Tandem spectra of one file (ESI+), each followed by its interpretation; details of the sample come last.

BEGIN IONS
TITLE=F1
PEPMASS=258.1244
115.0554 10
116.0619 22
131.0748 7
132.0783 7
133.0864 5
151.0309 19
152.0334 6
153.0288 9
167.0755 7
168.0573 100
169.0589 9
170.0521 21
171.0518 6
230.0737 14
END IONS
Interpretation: Ion C13H21ClNO2+, likely [M+H]+ of C13H20ClNO2; structure open. This scan alone may not settle the call. Retention time: 227 s.
Peak assignments: 168.0573 = C9H11ClN+ loss of C4H10O2
Chance of each structure for C13H20ClNO2 [M+H]+: CC(NC(C)(C)CO)C(O)c1cccc(Cl)c1, p=0.33 | CC(NC(C)(C)CO)C(O)c1ccc(Cl)cc1, p=0.05 | COCC(C)OC(c1ccc(Cl)cc1)C(C)N, p=0.04 | not listed, p=0.58

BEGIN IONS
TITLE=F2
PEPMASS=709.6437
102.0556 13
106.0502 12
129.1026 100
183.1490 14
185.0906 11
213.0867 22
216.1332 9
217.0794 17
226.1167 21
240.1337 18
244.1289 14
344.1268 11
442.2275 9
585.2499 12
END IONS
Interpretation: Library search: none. Formula candidates: C43H85N2O5+ (70% of fragment height). Low-mass fragments fit 129.1026 C6H13N2O+, 102.0556 C4H8NO2+. Retention time: 229 s.

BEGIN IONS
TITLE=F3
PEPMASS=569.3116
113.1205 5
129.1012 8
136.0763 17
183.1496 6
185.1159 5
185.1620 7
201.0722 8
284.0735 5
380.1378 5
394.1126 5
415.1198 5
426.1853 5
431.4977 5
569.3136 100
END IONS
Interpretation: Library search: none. No formula scored well. Low-mass fragments fit 136.0763 C8H10NO+. Retention time: 229 s.

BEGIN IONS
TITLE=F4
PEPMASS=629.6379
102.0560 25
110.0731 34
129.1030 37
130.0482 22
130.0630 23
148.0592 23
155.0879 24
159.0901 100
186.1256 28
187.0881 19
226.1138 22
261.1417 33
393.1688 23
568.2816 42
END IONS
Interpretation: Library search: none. No formula scored well. Low-mass fragments fit 129.1030 C6H13N2O+, 102.0560 C4H8NO2+. Retention time: 232 s.

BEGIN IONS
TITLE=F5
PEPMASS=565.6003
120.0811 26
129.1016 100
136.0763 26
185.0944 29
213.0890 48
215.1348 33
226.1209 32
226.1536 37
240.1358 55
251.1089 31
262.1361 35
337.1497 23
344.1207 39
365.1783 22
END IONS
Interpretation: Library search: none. No formula scored well. Low-mass fragments fit 136.0763 C8H10NO+, 120.0811 C8H10N+. Retention time: 236 s.

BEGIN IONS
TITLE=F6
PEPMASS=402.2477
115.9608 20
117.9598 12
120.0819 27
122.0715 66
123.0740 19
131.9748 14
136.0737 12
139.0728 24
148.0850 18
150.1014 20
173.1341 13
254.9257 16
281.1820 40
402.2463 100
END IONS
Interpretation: [M+H]+ of C21H31N5O3; best candidate, uncertain: 6-hydroxy buspirone, O=C1CC2(CCCC2)C(O)C(=O)N1CCCCN1CCN(c2ncccn2)CC1. Retention time: 239 s.

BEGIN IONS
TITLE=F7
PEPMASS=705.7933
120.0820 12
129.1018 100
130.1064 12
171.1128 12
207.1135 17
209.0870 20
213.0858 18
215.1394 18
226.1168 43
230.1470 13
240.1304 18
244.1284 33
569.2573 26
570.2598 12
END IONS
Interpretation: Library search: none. No formula scored well. Retention time: 239 s.

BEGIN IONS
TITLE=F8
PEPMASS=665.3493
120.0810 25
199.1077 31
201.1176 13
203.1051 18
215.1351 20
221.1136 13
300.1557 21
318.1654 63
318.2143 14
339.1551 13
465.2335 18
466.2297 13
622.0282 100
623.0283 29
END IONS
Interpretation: Ion C31H49N6O10+, likely [M+H]+ of C31H48N6O10; structure open. Likely class: Polypeptides. This scan alone may not settle the call. Retention time: 240 s.
Peak assignments: 466.2297 = C21H32N5O7+ | 465.2335 = C22H33N4O7+ | 318.1654 = C13H24N3O6+ | 300.1557 = C13H22N3O5+ | 199.1077 = C9H15N2O3+ | 120.0810 = C8H10N+

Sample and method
Organism: Homo sapiens
MS platform: maXis
Sample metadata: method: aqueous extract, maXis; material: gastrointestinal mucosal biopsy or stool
Project: Human dataset
